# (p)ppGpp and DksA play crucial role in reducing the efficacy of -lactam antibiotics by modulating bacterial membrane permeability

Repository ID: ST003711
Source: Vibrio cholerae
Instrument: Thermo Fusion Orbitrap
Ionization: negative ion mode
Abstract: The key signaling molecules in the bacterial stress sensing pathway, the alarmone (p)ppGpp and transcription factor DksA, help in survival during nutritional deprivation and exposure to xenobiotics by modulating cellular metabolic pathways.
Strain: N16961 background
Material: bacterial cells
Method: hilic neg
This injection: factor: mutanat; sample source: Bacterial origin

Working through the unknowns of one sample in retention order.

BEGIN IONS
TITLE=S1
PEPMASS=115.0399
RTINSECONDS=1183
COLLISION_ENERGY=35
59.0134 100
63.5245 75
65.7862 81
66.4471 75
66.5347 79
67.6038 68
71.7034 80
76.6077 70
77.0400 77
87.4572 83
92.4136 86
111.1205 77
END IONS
Ion formula C5H7O3-; adduct and structure open. A better scan would help confirm this. Much of the strong signal is not assigned to this ion. The spectrum may be mixed.

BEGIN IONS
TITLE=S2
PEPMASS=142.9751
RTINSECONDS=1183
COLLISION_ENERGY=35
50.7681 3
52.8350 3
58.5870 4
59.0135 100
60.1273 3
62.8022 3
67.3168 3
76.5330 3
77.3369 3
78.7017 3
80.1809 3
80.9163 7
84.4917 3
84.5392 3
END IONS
Best ion formula, uncertain: C2H4ClO5-. This ion alone may not settle the call. (p = 0.69) The spectrum may be mixed.

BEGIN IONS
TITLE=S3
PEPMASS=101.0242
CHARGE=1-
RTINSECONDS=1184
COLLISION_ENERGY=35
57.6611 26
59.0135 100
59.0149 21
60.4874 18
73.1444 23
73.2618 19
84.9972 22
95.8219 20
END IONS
Best ion formula, uncertain: C4H5O3-. A better scan would help confirm this. Much of the strong signal is not assigned to this ion. The spectrum may be mixed.

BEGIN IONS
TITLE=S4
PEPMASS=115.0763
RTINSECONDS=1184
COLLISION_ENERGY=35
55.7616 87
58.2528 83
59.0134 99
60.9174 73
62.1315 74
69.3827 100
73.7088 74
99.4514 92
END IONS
Best ion formula, uncertain: C6H11O2-. A better scan would help confirm this. Much of the strong signal is not assigned to this ion. The spectrum may be mixed.

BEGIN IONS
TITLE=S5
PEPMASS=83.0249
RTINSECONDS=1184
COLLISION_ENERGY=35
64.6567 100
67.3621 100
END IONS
Ion formula C3H3N2O-; adduct and structure open. A better scan would help confirm this. Much of the strong signal is not assigned to this ion.

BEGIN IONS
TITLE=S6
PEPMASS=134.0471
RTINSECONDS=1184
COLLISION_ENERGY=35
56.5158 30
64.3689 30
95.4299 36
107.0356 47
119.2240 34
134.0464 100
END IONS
Ion formula C5H4N5-; adduct and structure open. A better scan would help confirm this.

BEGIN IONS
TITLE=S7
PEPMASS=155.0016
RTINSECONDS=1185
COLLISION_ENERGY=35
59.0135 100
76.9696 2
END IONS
Best ion formula, uncertain: C3H7O5S-. The call may need more than this one scan. (p = 0.79).
Ranked candidates for C3H8O5S [M-H]-: LLQ, O=S(=O)(O)CC(O)CO (45%); 2,2-dihydroxypropane-1-sulfonic acid, CC(O)(O)CS(=O)(=O)O (3%); none of these (52%)
Annotated peaks: 59.0135 C2H3O2- (loss of CH4O3S)

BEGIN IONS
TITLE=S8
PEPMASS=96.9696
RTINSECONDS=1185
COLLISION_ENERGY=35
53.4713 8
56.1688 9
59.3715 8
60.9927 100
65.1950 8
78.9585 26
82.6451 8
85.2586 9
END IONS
Best ion formula, uncertain: CH2ClO3-. A better scan would help confirm this. (p = 0.86).
Ranked candidates: chloromethanetriol, OC(O)(O)Cl as [M-H]- (21%); Carbonic acid, O=C(O)O as [M+Cl]- (12%); none of these (67%)
Annotated peaks: 78.9585 CClO2- (loss of H2O); 60.9927 CHO3- (loss of HCl)

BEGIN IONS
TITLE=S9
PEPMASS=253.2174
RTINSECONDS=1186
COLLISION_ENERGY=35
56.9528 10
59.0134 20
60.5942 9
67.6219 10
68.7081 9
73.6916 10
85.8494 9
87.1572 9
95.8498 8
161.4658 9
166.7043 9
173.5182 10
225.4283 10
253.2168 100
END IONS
Best ion formula, uncertain: C16H29O2-. A better scan would help confirm this.

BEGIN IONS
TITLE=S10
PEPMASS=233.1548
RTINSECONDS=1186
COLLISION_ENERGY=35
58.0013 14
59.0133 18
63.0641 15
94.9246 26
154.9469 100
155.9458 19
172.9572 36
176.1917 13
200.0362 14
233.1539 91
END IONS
Best ion formula, uncertain: C15H21O2-. A better scan would help confirm this. Much of the strong signal is not assigned to this ion.

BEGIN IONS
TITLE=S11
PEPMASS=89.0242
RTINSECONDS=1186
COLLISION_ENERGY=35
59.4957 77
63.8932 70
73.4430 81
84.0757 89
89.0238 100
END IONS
Ion formula C3H5O3-; adduct and structure open. May be an in-source fragment. Much of the strong signal is not assigned to this ion.

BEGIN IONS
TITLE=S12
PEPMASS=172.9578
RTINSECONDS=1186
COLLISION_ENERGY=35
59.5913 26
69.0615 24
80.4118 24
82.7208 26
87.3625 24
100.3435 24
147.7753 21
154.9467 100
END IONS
Reads as inorganic or metal-containing ion. A better scan would help confirm this. (p = 0.78)

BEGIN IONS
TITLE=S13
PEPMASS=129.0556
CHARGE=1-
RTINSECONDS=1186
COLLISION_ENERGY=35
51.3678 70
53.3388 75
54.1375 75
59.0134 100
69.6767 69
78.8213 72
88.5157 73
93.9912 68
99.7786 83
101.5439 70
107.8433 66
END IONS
Best ion formula, uncertain: C6H9O3-. A better scan would help confirm this. Much of the strong signal is not assigned to this ion.

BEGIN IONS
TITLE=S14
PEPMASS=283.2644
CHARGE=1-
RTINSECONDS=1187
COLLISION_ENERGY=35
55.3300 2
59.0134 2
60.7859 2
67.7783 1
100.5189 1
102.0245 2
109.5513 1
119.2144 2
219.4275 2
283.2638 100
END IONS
Ion formula C18H35O2-; adduct and structure open. A better scan would help confirm this.

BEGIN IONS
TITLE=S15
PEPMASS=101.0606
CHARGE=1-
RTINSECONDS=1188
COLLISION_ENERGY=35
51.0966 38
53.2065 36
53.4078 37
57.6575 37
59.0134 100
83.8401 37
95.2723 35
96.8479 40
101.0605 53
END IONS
Ion formula C5H9O2-; adduct and structure open. A better scan would help confirm this. Much of the strong signal is not assigned to this ion.
